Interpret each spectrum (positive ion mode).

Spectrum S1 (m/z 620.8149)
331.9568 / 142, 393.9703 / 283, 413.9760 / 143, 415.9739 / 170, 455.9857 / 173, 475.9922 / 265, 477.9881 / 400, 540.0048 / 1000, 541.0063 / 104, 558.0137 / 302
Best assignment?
Likely inorganic or metal-containing ion. Eluted at 153 s.

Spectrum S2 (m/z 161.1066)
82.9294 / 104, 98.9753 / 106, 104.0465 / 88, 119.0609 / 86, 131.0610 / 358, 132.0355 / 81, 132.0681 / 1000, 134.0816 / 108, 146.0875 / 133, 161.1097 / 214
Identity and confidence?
Likely formula C10H12N2 ([M+H]+, ion C10H13N2+). This scan alone may not settle the call. Eluted at 119 s.
Peak formulas, by exact mass: 131.0610 C8H7N2+ (C2H6 lost); 119.0609 C7H7N2+ (C3H6 lost)
Candidates for C10H12N2 [M+H]+, with the chance of each: 20% 2-propyl-1H-benzimidazole, CCCc1nc2ccccc2[nH]1; 80% not listed

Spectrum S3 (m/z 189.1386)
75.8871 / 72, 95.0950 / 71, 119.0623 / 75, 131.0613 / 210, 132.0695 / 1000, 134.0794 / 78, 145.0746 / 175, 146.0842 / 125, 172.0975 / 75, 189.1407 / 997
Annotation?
Tentatively 2-pentyl-1H-benzimidazole, CCCCCc1nc2ccccc2[nH]1 (C12H16N2, [M+H]+). This scan alone may not settle the call. Eluted at 204 s.
Peak formulas, by exact mass: 189.1407 C12H17N2+ precursor; 145.0746 C9H9N2+ (C3H8 lost); 131.0613 C8H7N2+ (C4H10 lost)
Candidates for C12H16N2 [M+H]+, with the chance of each: 57% 2-pentyl-1H-benzimidazole, CCCCCc1nc2ccccc2[nH]1; 5% 2-(3-methylbutyl)-1H-pyrrolo[2,3-b]pyridine, CC(C)CCc1cc2cccnc2[nH]1; 38% not listed

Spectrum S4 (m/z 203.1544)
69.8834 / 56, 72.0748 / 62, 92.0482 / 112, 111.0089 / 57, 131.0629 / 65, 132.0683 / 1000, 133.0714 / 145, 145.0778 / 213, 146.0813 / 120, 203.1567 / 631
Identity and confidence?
Likely formula C13H18N2 ([M+H]+, ion C13H19N2+). This scan alone may not settle the call. Eluted at 232 s.
Peak formulas, by exact mass: 203.1567 C13H19N2+ precursor; 145.0778 C9H9N2+ (C4H10 lost); 92.0482 C6H6N+
Candidates for C13H18N2 [M+H]+, with the chance of each: 17% 2-hexyl-1H-benzimidazole, CCCCCCc1nc2ccccc2[nH]1; 83% not listed

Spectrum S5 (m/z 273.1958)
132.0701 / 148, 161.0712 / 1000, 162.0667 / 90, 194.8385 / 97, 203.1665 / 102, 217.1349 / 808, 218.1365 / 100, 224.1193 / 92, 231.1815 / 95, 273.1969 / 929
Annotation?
Losses from the precursor: C4H8 to 217.1349. Candidate ion formulas, none certain: C17H25N2O+ (42% of fragment height). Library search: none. Eluted at 284 s.

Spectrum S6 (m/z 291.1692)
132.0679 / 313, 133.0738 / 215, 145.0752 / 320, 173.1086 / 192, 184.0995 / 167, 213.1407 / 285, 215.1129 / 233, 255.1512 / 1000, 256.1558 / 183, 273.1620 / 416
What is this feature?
Tentative composition C16H23N2O3+. Eluted at 160 s.
Peak formulas, by exact mass: 273.1620 C16H21N2O2+ (H2O lost); 255.1512 C16H19N2O+ (2 H2O lost); 213.1407 C14H17N2+ (C2H6O3 lost); 173.1086 C11H13N2+; 145.0752 C9H9N2+

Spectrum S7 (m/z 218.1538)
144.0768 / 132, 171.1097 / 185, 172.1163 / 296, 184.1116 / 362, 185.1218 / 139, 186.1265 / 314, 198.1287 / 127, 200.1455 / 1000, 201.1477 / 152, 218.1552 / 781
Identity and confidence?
Likely formula C14H19NO ([M+H]+, ion C14H20NO+). This scan alone may not settle the call. Eluted at 169 s.
Peak formulas, by exact mass: 218.1552 C14H20NO+ precursor; 200.1455 C14H18N+ (H2O lost); 186.1265 C13H16N+ (CH4O lost); 184.1116 C13H14N+ (CH6O lost)

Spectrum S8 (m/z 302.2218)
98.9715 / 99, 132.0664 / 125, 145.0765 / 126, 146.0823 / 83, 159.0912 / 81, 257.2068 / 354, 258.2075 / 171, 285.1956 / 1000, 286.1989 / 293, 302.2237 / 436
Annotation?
Likely formula C18H27N3O ([M+H]+, ion C18H28N3O+). Eluted at 236 s.
Peak formulas, by exact mass: 302.2237 C18H28N3O+ precursor; 285.1956 C18H25N2O+ (NH3 lost); 159.0912 C10H11N2+; 145.0765 C9H9N2+
Candidates for C18H27N3O [M+H]+, with the chance of each: 21% NC(=O)CCCCCCCCCCc1nc2ccccc2[nH]1 (in silico); 79% not listed

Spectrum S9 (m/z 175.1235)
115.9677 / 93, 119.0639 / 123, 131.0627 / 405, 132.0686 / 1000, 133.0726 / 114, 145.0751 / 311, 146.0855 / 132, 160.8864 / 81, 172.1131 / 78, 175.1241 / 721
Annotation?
Likely 2-Butyl-1H-benzimidazole, CCCCc1nc2ccccc2[nH]1 (C11H14N2, [M+H]+). Class: Benzimidazoles. This scan alone may not settle the call. Eluted at 173 s.
Peak formulas, by exact mass: 175.1241 C11H15N2+ precursor; 145.0751 C9H9N2+ (C2H6 lost)
Candidates for C11H14N2 [M+H]+, with the chance of each: 76% 2-Butyl-1H-benzimidazole, CCCCc1nc2ccccc2[nH]1; 24% not listed

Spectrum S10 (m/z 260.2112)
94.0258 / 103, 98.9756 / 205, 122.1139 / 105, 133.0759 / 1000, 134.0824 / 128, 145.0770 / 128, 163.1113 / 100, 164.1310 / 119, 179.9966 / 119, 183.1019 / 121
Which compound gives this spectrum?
Candidate ion formulas, none certain: C16H26N3+ (38% of fragment height). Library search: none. Eluted at 248 s.

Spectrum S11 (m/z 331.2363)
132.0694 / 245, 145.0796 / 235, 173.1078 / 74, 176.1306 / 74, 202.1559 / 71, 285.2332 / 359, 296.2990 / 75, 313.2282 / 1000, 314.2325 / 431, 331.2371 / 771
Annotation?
Tentative composition C20H31N2O2+. Eluted at 293 s.
Peak formulas, by exact mass: 331.2371 C20H31N2O2+ precursor; 313.2282 C20H29N2O+ (H2O lost); 285.2332 C19H29N2+ (CH2O2 lost); 173.1078 C11H13N2+

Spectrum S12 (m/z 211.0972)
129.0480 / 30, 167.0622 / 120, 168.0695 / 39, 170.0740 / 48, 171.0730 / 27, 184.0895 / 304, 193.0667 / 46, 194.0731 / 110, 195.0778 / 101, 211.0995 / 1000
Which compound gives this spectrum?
Ion formula C12H11N4+; adduct and structure open. This scan alone may not settle the call. Eluted at 182 s.

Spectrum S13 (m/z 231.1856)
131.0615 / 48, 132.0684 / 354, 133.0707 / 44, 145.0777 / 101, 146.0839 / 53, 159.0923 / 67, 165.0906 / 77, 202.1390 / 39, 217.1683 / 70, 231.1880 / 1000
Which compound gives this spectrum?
Tentatively 2-octyl-1H-benzimidazole, CCCCCCCCc1nc2ccccc2[nH]1 (C15H22N2, [M+H]+). Class: Benzimidazoles. This scan alone may not settle the call. Eluted at 283 s.
Peak formulas, by exact mass: 231.1880 C15H23N2+ precursor; 217.1683 C14H21N2+ (CH2 lost); 159.0923 C10H11N2+ (C5H12 lost); 145.0777 C9H9N2+ (C6H14 lost); 131.0615 C8H7N2+
Candidates for C15H22N2 [M+H]+, with the chance of each: 62% 2-octyl-1H-benzimidazole, CCCCCCCCc1nc2ccccc2[nH]1; 38% not listed

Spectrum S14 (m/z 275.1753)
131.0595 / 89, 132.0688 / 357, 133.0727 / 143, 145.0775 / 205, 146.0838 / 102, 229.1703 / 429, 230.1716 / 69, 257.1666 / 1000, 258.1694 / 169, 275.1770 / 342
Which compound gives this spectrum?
Likely 9-(1H-benzimidazol-2-yl)nonanoic acid, O=C(O)CCCCCCCCc1nc2ccccc2[nH]1 (C16H22N2O2, [M+H]+). Eluted at 223 s.
Peak formulas, by exact mass: 275.1770 C16H23N2O2+ precursor; 257.1666 C16H21N2O+ (H2O lost); 229.1703 C15H21N2+ (CH2O2 lost); 145.0775 C9H9N2+; 131.0595 C8H7N2+
Candidates for C16H22N2O2 [M+H]+, with the chance of each: 71% 9-(1H-benzimidazol-2-yl)nonanoic acid, O=C(O)CCCCCCCCc1nc2ccccc2[nH]1; 29% not listed

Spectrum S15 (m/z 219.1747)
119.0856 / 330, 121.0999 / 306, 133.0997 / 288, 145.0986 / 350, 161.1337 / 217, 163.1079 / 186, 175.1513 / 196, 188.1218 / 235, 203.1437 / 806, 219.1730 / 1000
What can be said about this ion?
Ion formula C15H23O+; adduct and structure open. Eluted at 264 s.

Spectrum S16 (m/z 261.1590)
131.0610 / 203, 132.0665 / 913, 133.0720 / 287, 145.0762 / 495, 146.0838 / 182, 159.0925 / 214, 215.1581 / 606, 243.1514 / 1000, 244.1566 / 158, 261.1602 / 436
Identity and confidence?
Likely formula C15H20N2O2 ([M+H]+, ion C15H21N2O2+). Eluted at 207 s.
Peak formulas, by exact mass: 261.1602 C15H21N2O2+ precursor; 243.1514 C15H19N2O+ (H2O lost); 159.0925 C10H11N2+; 145.0762 C9H9N2+; 131.0610 C8H7N2+

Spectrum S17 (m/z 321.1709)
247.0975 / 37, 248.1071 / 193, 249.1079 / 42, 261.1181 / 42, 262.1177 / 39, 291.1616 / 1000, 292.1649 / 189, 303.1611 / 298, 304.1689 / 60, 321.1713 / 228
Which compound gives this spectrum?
Likely metal adduct ion. Eluted at 213 s.

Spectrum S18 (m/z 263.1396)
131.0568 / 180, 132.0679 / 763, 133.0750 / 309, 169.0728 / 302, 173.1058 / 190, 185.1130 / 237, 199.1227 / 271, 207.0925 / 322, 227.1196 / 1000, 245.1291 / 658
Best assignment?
Tentative composition C14H19N2O3+. This scan alone may not settle the call. Eluted at 151 s.
Peak formulas, by exact mass: 245.1291 C14H17N2O2+ (H2O lost); 227.1196 C14H15N2O+ (2 H2O lost); 199.1227 C13H15N2+ (CH2O2 + H2O lost); 173.1058 C11H13N2+ (C3H6O3 lost); 133.0750 C8H9N2+

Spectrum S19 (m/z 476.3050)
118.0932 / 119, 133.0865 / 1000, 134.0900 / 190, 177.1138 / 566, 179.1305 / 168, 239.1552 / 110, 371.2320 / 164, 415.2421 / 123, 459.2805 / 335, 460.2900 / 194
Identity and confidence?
Likely decaethylene glycol, OCCOCCOCCOCCOCCOCCOCCOCCOCCOCCO (C20H42O11, [M+NH4]+). Eluted at 201 s.
Peak formulas, by exact mass: 459.2805 C20H43O11+ (NH3 lost); 177.1138 C8H17O4+; 133.0865 C6H13O3+
Candidates for C20H42O11 [M+NH4]+, with the chance of each: 83% decaethylene glycol, OCCOCCOCCOCCOCCOCCOCCOCCOCCOCCO; 17% not listed

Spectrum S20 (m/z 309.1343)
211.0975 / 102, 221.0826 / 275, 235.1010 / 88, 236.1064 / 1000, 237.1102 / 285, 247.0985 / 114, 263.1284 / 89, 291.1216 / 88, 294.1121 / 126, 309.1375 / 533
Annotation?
Likely metal adduct ion. Eluted at 196 s.

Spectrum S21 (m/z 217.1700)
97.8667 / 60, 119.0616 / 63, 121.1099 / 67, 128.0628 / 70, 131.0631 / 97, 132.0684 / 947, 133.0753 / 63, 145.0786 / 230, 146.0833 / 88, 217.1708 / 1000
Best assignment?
Likely formula C14H20N2 ([M+H]+, ion C14H21N2+). This scan alone may not settle the call. Eluted at 258 s.
Peak formulas, by exact mass: 217.1708 C14H21N2+ precursor; 133.0753 C8H9N2+ (C6H12 lost); 119.0616 C7H7N2+ (C7H14 lost)

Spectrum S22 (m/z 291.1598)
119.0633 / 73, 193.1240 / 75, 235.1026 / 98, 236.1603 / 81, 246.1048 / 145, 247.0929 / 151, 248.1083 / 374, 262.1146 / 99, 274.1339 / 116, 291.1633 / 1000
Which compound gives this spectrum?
Ion formula C18H19N4+; adduct and structure open. This scan alone may not settle the call. Eluted at 236 s.

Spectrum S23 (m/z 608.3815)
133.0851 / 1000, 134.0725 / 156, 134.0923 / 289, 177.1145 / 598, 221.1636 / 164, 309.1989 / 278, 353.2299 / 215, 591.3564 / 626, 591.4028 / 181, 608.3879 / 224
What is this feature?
Tentative composition C26H58NO14+. Class: Organooxygen compounds. Eluted at 218 s.
Peak formulas, by exact mass: 608.3879 C26H58NO14+ precursor; 591.3564 C26H55O14+ (NH3 lost); 133.0851 C6H13O3+

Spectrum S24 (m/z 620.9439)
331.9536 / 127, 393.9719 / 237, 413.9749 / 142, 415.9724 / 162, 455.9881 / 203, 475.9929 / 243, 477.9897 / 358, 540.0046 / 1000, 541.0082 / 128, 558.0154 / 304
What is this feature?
Likely inorganic or metal-containing ion. Eluted at 103 s.

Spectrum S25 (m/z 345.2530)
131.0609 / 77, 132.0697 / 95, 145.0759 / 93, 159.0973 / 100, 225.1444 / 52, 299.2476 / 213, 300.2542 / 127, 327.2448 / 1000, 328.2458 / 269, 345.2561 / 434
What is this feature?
Likely formula C21H32N2O2 ([M+H]+, ion C21H33N2O2+). Eluted at 310 s.
Peak formulas, by exact mass: 345.2561 C21H33N2O2+ precursor; 327.2448 C21H31N2O+ (H2O lost); 299.2476 C20H31N2+ (CH2O2 lost); 145.0759 C9H9N2+; 131.0609 C8H7N2+

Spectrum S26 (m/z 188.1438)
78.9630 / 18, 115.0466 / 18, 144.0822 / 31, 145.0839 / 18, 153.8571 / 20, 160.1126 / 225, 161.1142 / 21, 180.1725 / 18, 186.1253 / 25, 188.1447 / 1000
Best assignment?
Tentative composition C13H18N+. Eluted at 183 s.
Peak formulas, by exact mass: 188.1447 C13H18N+ precursor; 160.1126 C11H14N+ (C2H4 lost); 144.0822 C10H10N+ (C3H8 lost)

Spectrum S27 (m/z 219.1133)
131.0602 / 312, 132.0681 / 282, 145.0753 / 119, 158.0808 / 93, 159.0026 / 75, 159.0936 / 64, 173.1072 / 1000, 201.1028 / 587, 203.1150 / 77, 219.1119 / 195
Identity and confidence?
Tentatively 5-(1H-benzimidazol-2-yl)pentanoic acid, O=C(O)CCCCc1nc2ccccc2[nH]1 (C12H14N2O2, [M+H]+). Class: Benzimidazoles. Eluted at 125 s.
Peak formulas, by exact mass: 219.1119 C12H15N2O2+ precursor; 201.1028 C12H13N2O+ (H2O lost); 173.1072 C11H13N2+ (CH2O2 lost); 159.0936 C10H11N2+ (C2H4O2 lost); 145.0753 C9H9N2+ (C3H6O2 lost); 131.0602 C8H7N2+ (C4H8O2 lost)
Candidates for C12H14N2O2 [M+H]+, with the chance of each: 51% 5-(1H-benzimidazol-2-yl)pentanoic acid, O=C(O)CCCCc1nc2ccccc2[nH]1; 3% 5-pyrazolo[1,5-a]pyridin-2-ylpentanoic acid, O=C(O)CCCCc1cc2ccccn2n1; 46% not listed

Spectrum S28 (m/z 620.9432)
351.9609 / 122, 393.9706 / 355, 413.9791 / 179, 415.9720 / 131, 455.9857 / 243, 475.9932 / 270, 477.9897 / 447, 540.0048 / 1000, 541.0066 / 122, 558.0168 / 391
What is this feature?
Likely inorganic or metal-containing ion. Eluted at 147 s.

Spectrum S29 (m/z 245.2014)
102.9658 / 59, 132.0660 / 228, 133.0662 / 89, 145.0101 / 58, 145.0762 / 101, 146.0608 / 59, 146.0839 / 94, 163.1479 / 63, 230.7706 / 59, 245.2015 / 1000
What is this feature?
Ion formula C16H25N2+; adduct and structure open. This scan alone may not settle the call. Eluted at 306 s.

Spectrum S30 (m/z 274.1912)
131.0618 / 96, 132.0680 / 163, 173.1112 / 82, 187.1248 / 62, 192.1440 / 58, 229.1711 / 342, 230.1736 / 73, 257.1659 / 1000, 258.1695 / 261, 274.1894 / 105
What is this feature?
Tentative composition C16H24N3O+. Eluted at 199 s.
Peak formulas, by exact mass: 274.1894 C16H24N3O+ precursor; 257.1659 C16H21N2O+ (NH3 lost); 229.1711 C15H21N2+ (CH3NO lost); 187.1248 C12H15N2+ (C4H9NO lost); 131.0618 C8H7N2+
Candidates for C16H23N3O [M+H]+, with the chance of each: 16% NC(=O)CCCCCCCCc1nc2ccccc2[nH]1 (in silico); 84% not listed

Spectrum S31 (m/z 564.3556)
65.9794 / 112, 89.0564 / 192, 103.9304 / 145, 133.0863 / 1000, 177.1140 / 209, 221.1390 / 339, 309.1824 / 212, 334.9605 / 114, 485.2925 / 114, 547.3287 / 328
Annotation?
Tentative composition C24H54NO13+. Class: Organooxygen compounds. Eluted at 213 s.
Peak formulas, by exact mass: 547.3287 C24H51O13+ (NH3 lost); 485.2925 C22H45O11+ (C2H9NO2 lost); 309.1824 C21H25O2+; 221.1390 C10H21O5+; 133.0863 C6H13O3+

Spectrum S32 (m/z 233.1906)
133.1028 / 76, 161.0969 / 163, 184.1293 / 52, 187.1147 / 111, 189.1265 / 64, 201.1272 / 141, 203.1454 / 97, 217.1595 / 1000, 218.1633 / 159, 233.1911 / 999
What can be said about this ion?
Likely formula C16H24O ([M+H]+, ion C16H25O+). Eluted at 273 s.
Peak formulas, by exact mass: 233.1911 C16H25O+ precursor; 217.1595 C15H21O+ (CH4 lost); 203.1454 C14H19O+ (C2H6 lost); 189.1265 C13H17O+ (C3H8 lost); 161.0969 C11H13O+ (C5H12 lost); 133.1028 C10H13+
Candidates for C16H24O [M+H]+, with the chance of each: 10% 1-(3,5-ditert-butylphenyl)ethanone, CC(=O)c1cc(C(C)(C)C)cc(C(C)(C)C)c1; 90% not listed

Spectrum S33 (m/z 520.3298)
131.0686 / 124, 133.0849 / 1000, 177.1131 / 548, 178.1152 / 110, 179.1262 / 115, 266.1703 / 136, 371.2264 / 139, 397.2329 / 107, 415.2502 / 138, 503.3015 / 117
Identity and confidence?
Likely undecaethylene glycol, OCCOCCOCCOCCOCCOCCOCCOCCOCCOCCOCCO (C22H46O12, [M+NH4]+). Class: Organooxygen compounds. Eluted at 207 s.
Peak formulas, by exact mass: 503.3015 C22H47O12+ (NH3 lost); 415.2502 C18H39O10+; 371.2264 C16H35O9+; 179.1262 C8H19O4+; 177.1131 C8H17O4+; 133.0849 C6H13O3+; 131.0686 C6H11O3+
Candidates for C22H46O12 [M+NH4]+, with the chance of each: 83% undecaethylene glycol, OCCOCCOCCOCCOCCOCCOCCOCCOCCOCCOCCO; 17% not listed

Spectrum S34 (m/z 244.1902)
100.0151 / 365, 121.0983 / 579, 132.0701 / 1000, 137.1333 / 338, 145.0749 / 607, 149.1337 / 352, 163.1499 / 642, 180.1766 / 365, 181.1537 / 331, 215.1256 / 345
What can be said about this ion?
Tentative composition C13H26NO3+. Much of the strong signal is not assigned to this ion. Eluted at 305 s.

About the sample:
MS platform: impact
Preparation in this study: Sea surface water extracted on C18 or carbon solid phase; aerosol collected as sea spray; injections of 5-20 uL; reversed-phase LC on Bruker maXis Impact QTOF.
Material: sea surface water
Extract: carbon solid-phase filter
Method: injection 20 uL
Title: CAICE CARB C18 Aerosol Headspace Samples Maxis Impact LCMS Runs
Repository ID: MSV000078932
